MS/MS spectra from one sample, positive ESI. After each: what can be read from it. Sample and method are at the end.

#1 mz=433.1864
S, >40%: 123.0442 [C7H7O2+] 163.0393 [C9H7O3+] 181.0498 [C9H9O4+] 281.1383 [C15H21O5+]. M, 10-40%: 147.0442 [C9H7O2+] 165.0549 [C9H9O3+] 233.1173 [C14H17O3+] 245.1175 [C15H17O3+] 263.1279 [C15H19O4+] 315.0859 [C17H15O6+].
Call: Best ion formula, uncertain: C23H29O8+. Confidence 0.82. Retention time: 9.7 min.

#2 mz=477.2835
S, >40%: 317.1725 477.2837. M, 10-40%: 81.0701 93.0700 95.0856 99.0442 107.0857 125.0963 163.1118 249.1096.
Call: By mass alone: 125.0963 C8H13O+, 107.0857 C8H11+, 99.0442 C5H7O2+, 95.0856 C7H11+, 93.0700 C7H9+, 81.0701 C6H9+. Tentative formulas, best first: C25H42NaO7+, score 0.10. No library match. Retention time: 11.0 min.

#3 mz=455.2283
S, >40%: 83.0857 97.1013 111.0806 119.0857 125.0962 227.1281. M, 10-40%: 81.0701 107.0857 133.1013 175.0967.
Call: Tentative formulas, best first: C23H35O9+, score 0.72. Top candidate: [M+H]+ of C23H34O9. Under C23H35O9+: fragment formulas: 227.1281 C12H19O4+, 175.0967 C8H15O4+, 133.1013 C10H13+, 125.0962 C8H13O+, 119.0857 C9H11+, 111.0806 C7H11O+, 107.0857 C8H11+, 97.1013 C7H13+, 83.0857 C6H11+, 81.0701 C6H9+. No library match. Retention time: 11.0 min.

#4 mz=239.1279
S, >40%: 81.0701 [C6H9+] 93.0699 [C7H9+] 95.0856 [C7H11+] 105.0336 [C7H5O+] 119.0857 [C9H11+] 153.0912 [C9H13O2+ loss of C4H6O2] 163.0755 [C10H11O2+ loss of C3H8O2] 239.1269 [C13H19O4+ (precursor)]. M, 10-40%: 109.0649 [C7H9O+] 137.0962 [C9H13O+].
Call: Ion formula C13H19O4+; adduct and structure open. This scan alone may not settle the call. Confidence 0.97. Retention time: 10.3 min.

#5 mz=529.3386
S, >40%: 97.1013 [C7H13+] 125.0963 [C8H13O+] 189.1124 [C9H17O4+]. M, 10-40%: 79.0545 [C6H7+] 81.0701 [C6H9+] 83.0857 [C6H11+] 107.0857 [C8H11+] 143.1068 [C8H15O2+] 153.0912 [C9H13O2+] 369.2279 [C20H33O6+].
Call: Best ion formula, uncertain: C28H49O9+. Another ion of the same compound would help confirm this. Confidence 0.60. Retention time: 10.9 min.

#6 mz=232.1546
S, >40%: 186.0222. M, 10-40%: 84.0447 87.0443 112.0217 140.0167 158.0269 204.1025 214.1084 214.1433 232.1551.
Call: Best ion formula, uncertain: C11H22NO4+. Some main peaks are unassigned, so the spectrum may be mixed. Retention time: 7.5 min.

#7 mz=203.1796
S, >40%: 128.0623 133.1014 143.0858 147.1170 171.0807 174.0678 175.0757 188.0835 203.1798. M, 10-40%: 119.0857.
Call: Ion formula C15H23+; adduct and structure open. Retention time: 11.1 min.

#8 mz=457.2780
S, >40%: 457.2790 [C22H42NaO8+ (precursor)]. M, 10-40%: 81.0701 [C6H9+] 93.0700 [C7H9+] 95.0856 [C7H11+] 97.1013 [C7H13+] 107.0857 [C8H11+] 121.1013 [C9H13+] 125.0963 [C8H13O+] 163.1120 [C11H15O+] 223.1333 [C13H19O3+].
Call: [M+Na]+ of C22H42O8, probably Bis[2-(2-butoxyethoxy)ethyl] hexandioate, CCCCOCCOCCOC(=O)CCCCC(=O)OCCOCCOCCCC. Another ion of the same compound would help confirm this. Confidence 0.73. Retention time: 12.2 min.

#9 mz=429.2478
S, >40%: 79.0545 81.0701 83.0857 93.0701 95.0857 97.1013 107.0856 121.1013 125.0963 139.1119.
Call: Tentative formulas, best first: C22H37O8+, score 0.74. Under C22H37O8+: peaks explained: 139.1119 C9H15O+, 125.0963 C8H13O+, 121.1013 C9H13+, 107.0856 C8H11+, 97.1013 C7H13+, 95.0857 C7H11+, 93.0701 C7H9+, 83.0857 C6H11+, 81.0701 C6H9+, 79.0545 C6H7+. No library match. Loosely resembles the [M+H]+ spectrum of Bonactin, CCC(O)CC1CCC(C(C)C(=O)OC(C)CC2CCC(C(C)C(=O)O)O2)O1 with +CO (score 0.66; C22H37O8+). Retention time: 11.4 min.

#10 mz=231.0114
S, >40%: 185.0060 [C5H6NaO6+ loss of CH2O2] 231.0121 [C6H8NaO8+ (precursor)]. M, 10-40%: 111.0055 [C3H4NaO3+] 161.0127. W, <10%: 81.0338 86.0603 98.0604 143.0021 213.0007 [C6H6NaO7+ loss of H2O].
Call: [M+Na]+ of C6H8O8; best candidate, uncertain: Hydroxycitric acid, O=C(O)CC(O)(C(=O)O)C(O)C(=O)O. Confidence 0.58. Retention time: 3.8 min.
Possible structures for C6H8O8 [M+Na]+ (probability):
  Hydroxycitric acid, O=C(O)CC(O)(C(=O)O)C(O)C(=O)O, p=58%
  (2,3-diformyloxy-2,3-dihydroxypropyl) formate, O=COCC(O)(OC=O)C(O)OC=O, p=4%
  other, p=38%

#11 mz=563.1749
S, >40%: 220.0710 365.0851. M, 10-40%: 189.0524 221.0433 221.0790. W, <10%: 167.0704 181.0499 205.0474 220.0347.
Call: Tentative formulas, best first: C25H32NaO13+, score 0.48. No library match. Retention time: 8.5 min.

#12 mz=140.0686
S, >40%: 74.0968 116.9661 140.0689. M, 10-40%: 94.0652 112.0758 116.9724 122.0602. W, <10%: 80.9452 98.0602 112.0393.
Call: Reads as inorganic or metal-containing ion. This scan alone may not settle the call. Confidence 0.78. Retention time: 6.9 min.

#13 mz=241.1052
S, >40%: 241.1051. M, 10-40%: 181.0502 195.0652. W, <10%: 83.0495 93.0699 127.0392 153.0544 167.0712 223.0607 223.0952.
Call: Mass differences fit H2O to 223.0952. By mass alone: 167.0712 C9H11O3+, 93.0699 C7H9+, 83.0495 C5H7O+. No confident formula. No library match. Retention time: 5.4 min.

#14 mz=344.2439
S, >40%: 99.0442 [C5H7O2+] 205.1226 223.1332 291.1953 [C18H27O3+ loss of 2 H2O + NH3] 309.2057 [C18H29O4+ loss of H2O + NH3]. M, 10-40%: 71.0495 [C4H7O+] 81.0701 [C6H9+] 109.0650 [C7H9O+] 127.1118 [C8H15O+] 163.1122 [C11H15O+].
Call: Best ion formula, uncertain: C18H34NO5+. Confidence 0.56. Retention time: 10.1 min.

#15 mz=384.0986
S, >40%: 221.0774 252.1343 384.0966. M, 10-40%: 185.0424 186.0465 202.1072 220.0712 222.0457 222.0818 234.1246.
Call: Mass differences fit C6H10O5 to 222.0457. Tentative formulas, best first: C17H19N3NaO4S+, score 0.10. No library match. Retention time: 7.8 min.

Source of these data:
Species: Solanum lycopersicum
Acquired on: Q Exactive
Extract: methanol-water (1:1)
Method: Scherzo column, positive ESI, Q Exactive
Material: Locular Tissue
Project: Tomato Endophyte Positive Mode
Keywords: Tomato, Endophyte
Repository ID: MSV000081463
